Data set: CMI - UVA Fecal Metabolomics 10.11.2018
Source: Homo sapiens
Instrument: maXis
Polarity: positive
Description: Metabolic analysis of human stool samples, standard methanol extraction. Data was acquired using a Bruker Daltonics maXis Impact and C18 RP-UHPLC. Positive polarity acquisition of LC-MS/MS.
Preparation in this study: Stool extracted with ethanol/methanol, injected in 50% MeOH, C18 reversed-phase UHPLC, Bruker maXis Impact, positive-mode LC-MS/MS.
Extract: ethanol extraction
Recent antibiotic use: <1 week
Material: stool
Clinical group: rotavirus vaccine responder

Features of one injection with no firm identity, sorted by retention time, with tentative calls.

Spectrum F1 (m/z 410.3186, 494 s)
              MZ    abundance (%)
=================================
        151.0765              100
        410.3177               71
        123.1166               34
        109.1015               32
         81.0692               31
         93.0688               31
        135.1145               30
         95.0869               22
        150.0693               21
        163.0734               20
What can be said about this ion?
Fragments with one fitting formula: 123.1166 C9H15+, 109.1015 C8H13+, 81.0692 C6H9+. No confident formula. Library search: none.

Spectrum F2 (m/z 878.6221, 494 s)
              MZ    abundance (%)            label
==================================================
        264.2688              100       C18H34N+
        536.5016               50     C34H66NO3+
        265.2747               20
        537.5089               19
        860.6139               18 C46H86NO13+ (H2O lost)
        518.4924               12     C34H64NO2+
        252.2683               11       C17H34N+
        861.6226                9
        282.2796                9      C18H36NO+
        519.5016                7
Best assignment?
Tentatively the lipid Hex2Cer 34:1;O3 (C46H87NO14, [M+H]+). (p = 0.87)

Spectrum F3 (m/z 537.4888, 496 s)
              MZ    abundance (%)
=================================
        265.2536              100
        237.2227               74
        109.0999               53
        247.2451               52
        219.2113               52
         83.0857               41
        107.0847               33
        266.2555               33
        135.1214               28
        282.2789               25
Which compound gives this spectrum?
Composition C34H65O4+; not identified further. Some main peaks are unassigned, so the spectrum may be mixed.

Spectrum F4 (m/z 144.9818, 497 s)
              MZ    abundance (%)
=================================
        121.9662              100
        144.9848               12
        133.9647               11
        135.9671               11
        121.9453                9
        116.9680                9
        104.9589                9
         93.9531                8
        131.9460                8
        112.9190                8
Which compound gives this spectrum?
Likely inorganic or metal-containing ion. (p = 0.80)

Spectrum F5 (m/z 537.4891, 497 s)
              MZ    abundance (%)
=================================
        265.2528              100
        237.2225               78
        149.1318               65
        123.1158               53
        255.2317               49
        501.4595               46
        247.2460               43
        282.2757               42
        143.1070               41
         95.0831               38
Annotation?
Composition C34H65O4+; not identified further.

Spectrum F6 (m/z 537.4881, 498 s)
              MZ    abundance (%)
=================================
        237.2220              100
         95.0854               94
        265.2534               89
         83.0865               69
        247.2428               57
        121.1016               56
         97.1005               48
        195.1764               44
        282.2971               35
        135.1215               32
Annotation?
Composition C34H65O4+; not identified further.

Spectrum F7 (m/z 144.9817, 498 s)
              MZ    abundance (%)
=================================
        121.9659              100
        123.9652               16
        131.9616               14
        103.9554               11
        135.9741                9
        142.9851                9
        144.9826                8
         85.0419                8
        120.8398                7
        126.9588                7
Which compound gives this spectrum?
Likely inorganic or metal-containing ion. (p = 0.80)

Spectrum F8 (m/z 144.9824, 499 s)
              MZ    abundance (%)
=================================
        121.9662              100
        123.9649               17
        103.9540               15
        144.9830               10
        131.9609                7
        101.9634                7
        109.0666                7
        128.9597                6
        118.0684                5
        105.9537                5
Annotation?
Likely inorganic or metal-containing ion. (p = 0.80)

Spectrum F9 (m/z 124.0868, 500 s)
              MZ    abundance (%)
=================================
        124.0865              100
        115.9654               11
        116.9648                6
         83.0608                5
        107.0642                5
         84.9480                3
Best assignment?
Ion formula probably C6H10N3+.

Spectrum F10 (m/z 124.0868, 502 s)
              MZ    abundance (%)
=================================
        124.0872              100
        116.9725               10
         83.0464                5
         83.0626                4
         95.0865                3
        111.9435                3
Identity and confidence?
Composition C6H10N3+; not identified further. This scan alone may not settle the call.

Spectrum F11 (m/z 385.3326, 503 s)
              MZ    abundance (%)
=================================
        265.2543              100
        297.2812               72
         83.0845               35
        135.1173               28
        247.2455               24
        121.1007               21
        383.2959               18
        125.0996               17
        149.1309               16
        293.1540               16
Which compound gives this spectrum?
Composition C23H45O4+; not identified further.

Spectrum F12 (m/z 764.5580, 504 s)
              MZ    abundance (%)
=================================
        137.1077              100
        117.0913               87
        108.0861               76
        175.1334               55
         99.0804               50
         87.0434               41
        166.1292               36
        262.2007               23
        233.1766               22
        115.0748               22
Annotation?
Ion formula probably C44H79NO7P+. This scan alone may not settle the call.

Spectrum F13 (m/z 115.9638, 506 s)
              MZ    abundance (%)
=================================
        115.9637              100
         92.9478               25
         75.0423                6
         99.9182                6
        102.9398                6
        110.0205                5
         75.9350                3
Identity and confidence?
Likely inorganic or metal-containing ion. (p = 0.65)

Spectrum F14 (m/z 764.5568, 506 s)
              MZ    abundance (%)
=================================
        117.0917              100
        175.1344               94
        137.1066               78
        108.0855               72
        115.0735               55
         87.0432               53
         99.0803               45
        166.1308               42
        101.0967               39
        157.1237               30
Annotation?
Ion formula probably C44H79NO7P+. This scan alone may not settle the call.

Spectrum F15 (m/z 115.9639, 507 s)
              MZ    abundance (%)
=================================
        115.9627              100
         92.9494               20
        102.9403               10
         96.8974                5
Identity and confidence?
Likely inorganic or metal-containing ion. This scan alone may not settle the call. (p = 0.78)

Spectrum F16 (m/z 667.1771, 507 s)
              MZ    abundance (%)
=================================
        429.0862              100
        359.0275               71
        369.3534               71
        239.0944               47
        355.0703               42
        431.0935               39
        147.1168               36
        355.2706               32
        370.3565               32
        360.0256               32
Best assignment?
Likely siloxane background ion. This scan alone may not settle the call. (p = 0.93)

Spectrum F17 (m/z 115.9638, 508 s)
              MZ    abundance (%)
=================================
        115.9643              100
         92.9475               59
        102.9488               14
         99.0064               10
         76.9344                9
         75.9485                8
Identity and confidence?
Likely inorganic or metal-containing ion. (p = 0.65)

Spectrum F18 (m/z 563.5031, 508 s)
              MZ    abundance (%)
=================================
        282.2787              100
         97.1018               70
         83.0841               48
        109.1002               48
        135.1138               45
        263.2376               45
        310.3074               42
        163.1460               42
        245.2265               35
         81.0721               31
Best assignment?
Ion formula probably C36H67O4+. This scan alone may not settle the call. Some main peaks are unassigned, so the spectrum may be mixed.

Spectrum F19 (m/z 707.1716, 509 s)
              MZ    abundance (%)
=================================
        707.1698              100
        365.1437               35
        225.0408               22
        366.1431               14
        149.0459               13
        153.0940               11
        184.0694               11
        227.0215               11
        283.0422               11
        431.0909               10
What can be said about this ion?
Fragments with one fitting formula: 149.0459 C6H5N4O+. No confident formula. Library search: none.

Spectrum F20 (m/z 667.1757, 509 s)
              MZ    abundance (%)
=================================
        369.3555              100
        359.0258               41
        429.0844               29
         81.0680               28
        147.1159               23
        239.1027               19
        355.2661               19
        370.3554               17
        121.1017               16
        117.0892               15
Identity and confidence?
Likely siloxane background ion. This scan alone may not settle the call. (p = 0.93)

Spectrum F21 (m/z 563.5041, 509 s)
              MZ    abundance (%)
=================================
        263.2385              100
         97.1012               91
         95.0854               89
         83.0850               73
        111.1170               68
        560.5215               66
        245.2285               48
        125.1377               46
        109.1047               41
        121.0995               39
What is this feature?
Composition C36H67O4+; not identified further.

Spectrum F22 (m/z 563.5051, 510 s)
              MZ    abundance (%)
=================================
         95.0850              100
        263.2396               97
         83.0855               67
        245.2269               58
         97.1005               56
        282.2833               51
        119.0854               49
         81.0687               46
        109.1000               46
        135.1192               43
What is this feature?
Composition C36H67O4+; not identified further. This scan alone may not settle the call. Some main peaks are unassigned, so the spectrum may be mixed.

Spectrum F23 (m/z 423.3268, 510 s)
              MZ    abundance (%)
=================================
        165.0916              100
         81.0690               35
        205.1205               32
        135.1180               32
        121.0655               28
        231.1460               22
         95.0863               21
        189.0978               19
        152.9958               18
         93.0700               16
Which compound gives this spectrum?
Composition C29H43O2+; not identified further.

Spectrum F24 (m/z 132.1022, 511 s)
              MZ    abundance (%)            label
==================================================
         86.0959              100 C5H12N+ (CH2O2 lost)
        115.9652               15
        132.1031               12 C6H14NO2+ precursor
         78.9975               10
        121.9677                8
         92.9010                8
         88.0039                6
        106.0158                6
         89.0007                5
        101.0116                4
Annotation?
[M+H]+ of C6H13NO2; a weak lead is Leucine, CC(C)CC(N)C(=O)O or something close to it. Likely class: Carboxylic acids and derivatives. (p = 0.51).
Chance of each structure for C6H13NO2 [M+H]+: Leucine, CC(C)CC(N)C(=O)O: 51% | Isoleucine, CCC(C)C(N)C(=O)O: 7% | other: 42%

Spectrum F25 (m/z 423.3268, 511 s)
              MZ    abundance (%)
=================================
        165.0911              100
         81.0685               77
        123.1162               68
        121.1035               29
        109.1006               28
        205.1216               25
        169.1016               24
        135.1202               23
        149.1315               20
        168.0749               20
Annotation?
Composition C29H43O2+; not identified further.

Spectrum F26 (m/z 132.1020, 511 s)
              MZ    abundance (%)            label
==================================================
         86.0960              100 C5H12N+ (CH2O2 lost)
        132.1023               27 C6H14NO2+ precursor
        115.9633                9
         98.0046                6
        118.9681                4
        127.0308                4
         87.0988                4
         78.9982                4
         88.9995                4
         92.9494                3
Identity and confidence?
[M+H]+ of C6H13NO2; a weak lead is Leucine, CC(C)CC(N)C(=O)O or something close to it. Likely class: Carboxylic acids and derivatives. (p = 0.51).
Chance of each structure for C6H13NO2 [M+H]+: Leucine, CC(C)CC(N)C(=O)O: 51% | Isoleucine, CCC(C)C(N)C(=O)O: 7% | other: 42%

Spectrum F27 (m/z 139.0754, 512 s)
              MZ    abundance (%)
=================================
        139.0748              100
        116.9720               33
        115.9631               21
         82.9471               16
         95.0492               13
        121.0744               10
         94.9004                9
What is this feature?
Ion C8H11O2+, likely [M+H]+ of C8H10O2; structure open.

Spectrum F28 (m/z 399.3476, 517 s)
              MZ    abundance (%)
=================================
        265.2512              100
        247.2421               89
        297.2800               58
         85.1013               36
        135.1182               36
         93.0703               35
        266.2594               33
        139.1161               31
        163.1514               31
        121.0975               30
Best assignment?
Ion formula probably C24H47O4+.

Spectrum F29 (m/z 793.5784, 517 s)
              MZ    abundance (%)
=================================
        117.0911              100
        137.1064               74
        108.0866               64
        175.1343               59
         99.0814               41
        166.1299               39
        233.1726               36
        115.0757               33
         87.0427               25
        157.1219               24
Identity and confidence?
Fragments with one fitting formula: 117.0911 C6H13O2+, 115.0757 C6H11O2+. No confident formula. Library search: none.

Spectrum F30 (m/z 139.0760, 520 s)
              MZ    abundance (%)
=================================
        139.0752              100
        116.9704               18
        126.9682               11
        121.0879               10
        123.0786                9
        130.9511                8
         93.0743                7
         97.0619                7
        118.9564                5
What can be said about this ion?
Ion formula probably C8H11O2+.

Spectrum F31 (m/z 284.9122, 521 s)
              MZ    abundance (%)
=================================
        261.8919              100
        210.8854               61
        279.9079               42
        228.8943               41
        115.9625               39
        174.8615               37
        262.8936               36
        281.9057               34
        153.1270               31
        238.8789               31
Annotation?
Likely inorganic or metal-containing ion. (p = 0.65)

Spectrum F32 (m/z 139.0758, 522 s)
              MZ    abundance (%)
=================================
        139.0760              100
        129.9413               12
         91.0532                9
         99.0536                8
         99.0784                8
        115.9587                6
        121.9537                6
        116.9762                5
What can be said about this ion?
Composition C8H11O2+; not identified further. This scan alone may not settle the call.

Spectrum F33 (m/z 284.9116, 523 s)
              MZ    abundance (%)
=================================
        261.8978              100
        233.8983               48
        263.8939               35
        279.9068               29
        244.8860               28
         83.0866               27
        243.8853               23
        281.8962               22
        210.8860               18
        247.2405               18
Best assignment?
Likely inorganic or metal-containing ion. (p = 0.65)

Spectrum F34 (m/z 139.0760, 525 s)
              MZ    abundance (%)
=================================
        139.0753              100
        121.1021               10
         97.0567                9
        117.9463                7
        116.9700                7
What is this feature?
Ion formula probably C8H11O2+.
